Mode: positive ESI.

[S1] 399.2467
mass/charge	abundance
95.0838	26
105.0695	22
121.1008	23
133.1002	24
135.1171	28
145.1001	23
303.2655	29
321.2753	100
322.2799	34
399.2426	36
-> Small ions: 135.1171 C10H15+. Eluted at 730 s.

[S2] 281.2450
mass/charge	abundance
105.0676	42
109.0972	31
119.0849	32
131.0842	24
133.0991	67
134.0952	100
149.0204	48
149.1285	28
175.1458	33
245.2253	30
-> Ion formula probably C18H33O2+. A better scan would help confirm this. Some main peaks are unassigned, so the spectrum may be mixed. Eluted at 736 s.

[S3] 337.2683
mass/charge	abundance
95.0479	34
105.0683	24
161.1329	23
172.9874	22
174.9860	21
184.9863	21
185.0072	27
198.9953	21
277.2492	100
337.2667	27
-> The ion is C19H38NaO3+. This ion alone may not settle the call. Some main peaks are unassigned, so the spectrum may be mixed. Eluted at 720 s.

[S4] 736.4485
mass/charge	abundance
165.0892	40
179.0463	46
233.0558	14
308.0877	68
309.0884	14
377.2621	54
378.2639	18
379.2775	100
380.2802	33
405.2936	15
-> Ion formula probably C39H66N3O8S+. Confidence 0.60. Eluted at 710 s.
Annotated peaks: 165.0892 = C10H13O2+

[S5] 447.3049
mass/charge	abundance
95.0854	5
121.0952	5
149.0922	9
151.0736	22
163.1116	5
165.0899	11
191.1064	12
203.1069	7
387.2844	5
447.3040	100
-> Losses from the precursor: C2H4O2 to 387.2844. Small ions: 121.0952 C4H13N2O2+. Eluted at 751 s.

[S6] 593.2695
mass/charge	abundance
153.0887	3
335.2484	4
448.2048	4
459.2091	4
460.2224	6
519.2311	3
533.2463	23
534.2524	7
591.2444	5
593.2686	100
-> Ion formula probably C32H42NaO9+. Confidence 0.54. Eluted at 740 s.
Annotated peaks: 533.2463 = C30H38NaO7+ (loss of C2H4O2) | 593.2686 = precursor

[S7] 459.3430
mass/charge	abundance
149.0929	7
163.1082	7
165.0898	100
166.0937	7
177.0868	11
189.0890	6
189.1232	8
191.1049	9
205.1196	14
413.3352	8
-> Ion C29H47O4+, likely [M+H]+ of C29H46O4; structure open. Confidence 0.84. Eluted at 769 s.
Annotated peaks: 165.0898 = C10H13O2+ | 189.0890 = C12H13O2+ | 191.1049 = C12H15O2+ | 205.1196 = C13H17O2+ | 413.3352 = C28H45O2+ (loss of CH2O2)
Possible structures for C29H46O4 [M+H]+ (probability): CC(=CCCC(C)CCCC(C)CCCC1(C)CCc2c(C)c(O)c(C)c(C)c2O1)C(=O)O (in silico): 0.13 | Cc1c(C)c2c(c(C=O)c1O)CCC(C)(C(=O)CCC(C)CCCC(C)CCCC(C)C)O2: 0.10 | other: 0.77

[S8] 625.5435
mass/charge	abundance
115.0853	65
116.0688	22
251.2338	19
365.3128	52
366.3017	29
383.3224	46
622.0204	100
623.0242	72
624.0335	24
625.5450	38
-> The ion is C37H73N2O5+. Confidence 1.00. Eluted at 789 s.
Annotated peaks: 115.0853 = C5H11N2O+ | 116.0688 = C5H10NO2+ | 251.2338 = C17H31O+ | 365.3128 = C22H41N2O2+ | 366.3017 = C22H40NO3+ | 383.3224 = C22H43N2O3+ | 625.5450 = precursor

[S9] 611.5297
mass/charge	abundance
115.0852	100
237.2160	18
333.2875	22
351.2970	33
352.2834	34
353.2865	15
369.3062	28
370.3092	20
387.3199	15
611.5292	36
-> [M+H]+ of C36H70N2O5; probably NAOrn 15:0/16:0, CCCCCCCCCCCCCCC(=O)OC(CCCCCCCC)CCCCCCC(=O)NC(CCCN)C(=O)O or a near isomer. Likely class: Carboxylic acids and derivatives. Confidence 0.76. Eluted at 774 s.
Annotated peaks: 115.0852 = C5H11N2O+ | 333.2875 = C21H37N2O+ | 351.2970 = C21H39N2O2+ | 352.2834 = C21H38NO3+ | 369.3062 = C21H41N2O3+ | 387.3199 = C21H43N2O4+ | 611.5292 = precursor
Possible structures for C36H70N2O5 [M+H]+ (probability): NAOrn 15:0/16:0, CCCCCCCCCCCCCCC(=O)OC(CCCCCCCC)CCCCCCC(=O)NC(CCCN)C(=O)O: 0.21 | 5-amino-2-(7-octadecanoyloxytridecanoylamino)pentanoic acid, CCCCCCCCCCCCCCCCCC(=O)OC(CCCCCC)CCCCCC(=O)NC(CCCN)C(=O)O: 0.08 | 5-amino-2-(9-decanoyloxyhenicosanoylamino)pentanoic acid, CCCCCCCCCCCCC(CCCCCCCC(=O)NC(CCCN)C(=O)O)OC(=O)CCCCCCCCC: 0.03 | other: 0.68

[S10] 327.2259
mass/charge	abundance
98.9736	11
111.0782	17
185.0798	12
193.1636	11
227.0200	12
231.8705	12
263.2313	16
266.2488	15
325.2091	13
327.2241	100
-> Ion formula probably C20H32NaO2+. A better scan would help confirm this. Some main peaks are unassigned, so the spectrum may be mixed. Eluted at 733 s.

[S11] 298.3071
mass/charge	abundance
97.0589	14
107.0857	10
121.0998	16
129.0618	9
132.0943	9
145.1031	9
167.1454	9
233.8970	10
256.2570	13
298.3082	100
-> Ion formula probably C19H40NO+. A better scan would help confirm this. Eluted at 777 s.

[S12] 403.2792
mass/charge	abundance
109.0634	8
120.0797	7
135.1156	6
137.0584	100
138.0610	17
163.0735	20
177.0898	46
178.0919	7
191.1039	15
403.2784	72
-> Formula candidates: C20H39N2O6+ 0.23. Eluted at 746 s.

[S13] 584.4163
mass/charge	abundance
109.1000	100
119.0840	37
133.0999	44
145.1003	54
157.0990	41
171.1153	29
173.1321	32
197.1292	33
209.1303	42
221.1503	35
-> Formula candidates: C32H58NO8+ 0.38. Eluted at 770 s.

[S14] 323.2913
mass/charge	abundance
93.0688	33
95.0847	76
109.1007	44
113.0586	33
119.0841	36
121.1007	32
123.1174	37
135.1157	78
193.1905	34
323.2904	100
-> Ion formula probably C21H39O2+. Confidence 0.56. Eluted at 699 s.
Annotated peaks: 93.0688 = C7H9+ | 95.0847 = C7H11+ | 109.1007 = C8H13+ | 113.0586 = C6H9O2+ | 119.0841 = C9H11+ | 121.1007 = C9H13+ | 123.1174 = C9H15+ | 135.1157 = C10H15+ | 323.2904 = precursor

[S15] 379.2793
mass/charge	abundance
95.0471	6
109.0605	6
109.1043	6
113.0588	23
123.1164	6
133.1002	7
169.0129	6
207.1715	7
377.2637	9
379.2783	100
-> Ion formula probably C23H39O4+. A better scan would help confirm this. Eluted at 747 s.

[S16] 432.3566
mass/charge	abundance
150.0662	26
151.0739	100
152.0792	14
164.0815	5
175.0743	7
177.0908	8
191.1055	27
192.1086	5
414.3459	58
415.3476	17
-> Formula candidates: C26H46N3O2+ 0.87. If right, neutral C26H45N3O2, [M+H]+. If C26H46N3O2+: peaks explained: 414.3459 C26H44N3O+, 191.1055 C12H15O2+, 177.0908 C11H13O2+, 175.0743 C11H11O2+, 164.0815 C8H10N3O+, 151.0739 C9H11O2+, 150.0662 C7H8N3O+. Losses from the precursor: H2O to 414.3459. Eluted at 767 s.

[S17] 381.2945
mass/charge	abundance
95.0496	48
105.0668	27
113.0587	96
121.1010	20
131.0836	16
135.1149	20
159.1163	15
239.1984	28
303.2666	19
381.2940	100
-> Formula candidates: C18H41N2O6+ 0.17. Eluted at 739 s.

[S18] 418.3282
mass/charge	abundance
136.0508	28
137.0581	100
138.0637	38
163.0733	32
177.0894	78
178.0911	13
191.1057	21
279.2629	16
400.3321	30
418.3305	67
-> Ion formula probably C26H44NO3+. Confidence 0.52. Eluted at 753 s.
Annotated peaks: 137.0581 = C8H9O2+ | 163.0733 = C10H11O2+ | 177.0894 = C11H13O2+ | 191.1057 = C12H15O2+ | 418.3305 = precursor

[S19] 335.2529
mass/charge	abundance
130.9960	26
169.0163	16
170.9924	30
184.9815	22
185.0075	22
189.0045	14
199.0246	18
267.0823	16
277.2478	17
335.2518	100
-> Ion formula probably C19H36NaO3+. This ion alone may not settle the call. Some main peaks are unassigned, so the spectrum may be mixed. Eluted at 733 s.

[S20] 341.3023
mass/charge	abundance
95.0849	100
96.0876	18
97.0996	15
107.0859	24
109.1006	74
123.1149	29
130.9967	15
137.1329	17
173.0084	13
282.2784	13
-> Ion formula probably C21H41O3+. Confidence 0.56. Eluted at 738 s.
Annotated peaks: 95.0849 = C7H11+ | 97.0996 = C7H13+ | 107.0859 = C8H11+ | 109.1006 = C8H13+ | 123.1149 = C9H15+ | 137.1329 = C10H17+

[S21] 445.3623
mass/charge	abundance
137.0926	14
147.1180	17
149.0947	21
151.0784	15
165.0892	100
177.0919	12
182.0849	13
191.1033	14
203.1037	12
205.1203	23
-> The ion is C29H49O3+. Likely class: Prenol lipids. A better scan would help confirm this. Confidence 0.98. Eluted at 732 s.
Annotated peaks: 147.1180 = C11H15+ | 149.0947 = C10H13O+ | 165.0892 = C10H13O2+ | 177.0919 = C11H13O2+ | 203.1037 = C13H15O2+ | 205.1203 = C13H17O2+

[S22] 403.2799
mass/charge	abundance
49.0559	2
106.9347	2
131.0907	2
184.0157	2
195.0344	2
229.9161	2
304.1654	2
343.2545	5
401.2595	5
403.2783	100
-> Ion formula probably C25H39O4+. A better scan would help confirm this. Eluted at 716 s.

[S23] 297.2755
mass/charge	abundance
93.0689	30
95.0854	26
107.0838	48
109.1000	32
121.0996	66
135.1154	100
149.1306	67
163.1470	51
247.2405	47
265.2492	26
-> Tentatively the lipid FA 18:1 methyl ester (C19H36O2, [M+H]+). Confidence 0.57. Eluted at 717 s.
Annotated peaks: 93.0689 = C7H9+ | 95.0854 = C7H11+ | 107.0838 = C8H11+ | 109.1000 = C8H13+ | 121.0996 = C9H13+ | 135.1154 = C10H15+ | 149.1306 = C11H17+ | 163.1470 = C12H19+ | 247.2405 = C18H31+ (loss of CH6O2) | 265.2492 = C18H33O+ (loss of CH4O)

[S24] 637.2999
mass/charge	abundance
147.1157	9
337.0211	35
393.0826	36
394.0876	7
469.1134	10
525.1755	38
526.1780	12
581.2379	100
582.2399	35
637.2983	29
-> Ion formula probably C33H51O8P2+. Confidence 0.58. Eluted at 735 s.
Annotated peaks: 147.1157 = C11H15+ | 393.0826 = C15H23O8P2+ | 469.1134 = C21H27O8P2+ | 525.1755 = C25H35O8P2+ | 581.2379 = C29H43O8P2+ (loss of C4H8) | 637.2983 = precursor
Possible structures for C33H50O8P2 [M+H]+ (probability): CC(C)(C)c1ccc(OP2(=O)OCC3(CO2)COP(=O)(Oc2ccc(C(C)(C)C)cc2C(C)(C)C)OC3)c(C(C)(C)C)c1: 0.47 | other: 0.53

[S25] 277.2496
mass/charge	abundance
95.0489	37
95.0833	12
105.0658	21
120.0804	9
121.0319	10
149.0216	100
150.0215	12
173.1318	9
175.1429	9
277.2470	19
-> Ion formula probably C19H33O+. A better scan would help confirm this. Some main peaks are unassigned, so the spectrum may be mixed. Eluted at 722 s.

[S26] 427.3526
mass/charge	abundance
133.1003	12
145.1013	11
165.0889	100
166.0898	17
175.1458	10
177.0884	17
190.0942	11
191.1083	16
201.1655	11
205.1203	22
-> Ion formula probably C29H47O2+. Confidence 0.75. Eluted at 728 s.
Annotated peaks: 133.1003 = C10H13+ | 145.1013 = C11H13+ | 165.0889 = C10H13O2+ | 175.1458 = C13H19+ | 177.0884 = C11H13O2+ | 205.1203 = C13H17O2+
Possible structures for C29H46O2 [M+H]+ (probability): CC(C)=CCCC(C)=CCCC(C)CCCC1(C)CCc2c(C)c(O)c(C)c(C)c2O1: 0.45 | CC(C)=CCCC(C)=CCCC(C)=CCCC(C)CCc1c(C)c(O)c(C)c(C)c1O: 0.04 | other: 0.51

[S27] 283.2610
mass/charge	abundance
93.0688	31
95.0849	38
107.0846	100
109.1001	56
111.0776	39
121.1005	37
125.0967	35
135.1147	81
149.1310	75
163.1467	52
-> The ion is C18H35O2+. A better scan would help confirm this. Confidence 0.94. Eluted at 754 s.
Annotated peaks: 93.0688 = C7H9+ | 95.0849 = C7H11+ | 107.0846 = C8H11+ | 109.1001 = C8H13+ | 121.1005 = C9H13+ | 125.0967 = C8H13O+ | 135.1147 = C10H15+ | 149.1310 = C11H17+
Possible structures for C18H34O2 [M+H]+ (probability): CC(CCCC(C)(C)O)C1CCC2C(O)CCCC12C: 0.06 | 2-methylpropyl tetradec-7-enoate, CCCCCCC=CCCCCCC(=O)OCC(C)C: 0.03 | other: 0.91

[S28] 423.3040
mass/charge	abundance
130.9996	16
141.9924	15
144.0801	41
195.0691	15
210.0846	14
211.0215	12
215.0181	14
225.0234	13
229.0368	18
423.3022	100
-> No confident match or formula. Eluted at 777 s.

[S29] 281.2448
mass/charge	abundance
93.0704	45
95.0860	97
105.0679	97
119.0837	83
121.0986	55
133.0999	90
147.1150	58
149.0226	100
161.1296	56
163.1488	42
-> Ion C18H33O2+, likely [M+H]+ of C18H32O2; structure open. Likely class: Fatty Acyls. Confidence 0.71. Eluted at 715 s.
Annotated peaks: 93.0704 = C7H9+ | 95.0860 = C7H11+ | 105.0679 = C8H9+ | 119.0837 = C9H11+ | 133.0999 = C10H13+ | 147.1150 = C11H15+ | 163.1488 = C12H19+

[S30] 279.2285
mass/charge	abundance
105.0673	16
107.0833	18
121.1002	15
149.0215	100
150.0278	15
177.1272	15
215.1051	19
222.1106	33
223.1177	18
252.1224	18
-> Ion formula probably C18H31O2+. A better scan would help confirm this. Some main peaks are unassigned, so the spectrum may be mixed. Eluted at 700 s.

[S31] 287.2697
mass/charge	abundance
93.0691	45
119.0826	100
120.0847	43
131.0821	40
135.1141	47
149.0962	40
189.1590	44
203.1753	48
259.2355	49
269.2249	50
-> No annotation. Eluted at 697 s.

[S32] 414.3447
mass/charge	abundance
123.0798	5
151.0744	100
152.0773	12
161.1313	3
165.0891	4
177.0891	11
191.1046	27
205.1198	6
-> Not annotated. Eluted at 766 s.

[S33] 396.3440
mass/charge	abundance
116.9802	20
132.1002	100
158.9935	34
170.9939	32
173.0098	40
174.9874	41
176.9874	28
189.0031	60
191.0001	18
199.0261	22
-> Ion formula probably C24H46NO3+. A better scan would help confirm this. Some main peaks are unassigned, so the spectrum may be mixed. Eluted at 751 s.

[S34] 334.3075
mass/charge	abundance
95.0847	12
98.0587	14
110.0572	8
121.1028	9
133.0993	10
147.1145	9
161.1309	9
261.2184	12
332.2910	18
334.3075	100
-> Ion formula probably C22H40NO+. A better scan would help confirm this. Eluted at 760 s.

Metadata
Organism: Homo sapiens
MS platform: maXis
Study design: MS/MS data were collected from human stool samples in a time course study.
Method: maXis instrument, MS/MS
Material: stool
Project: Human Stool Study from Human Stool
Keywords: Human, Time Course, Stool
MassIVE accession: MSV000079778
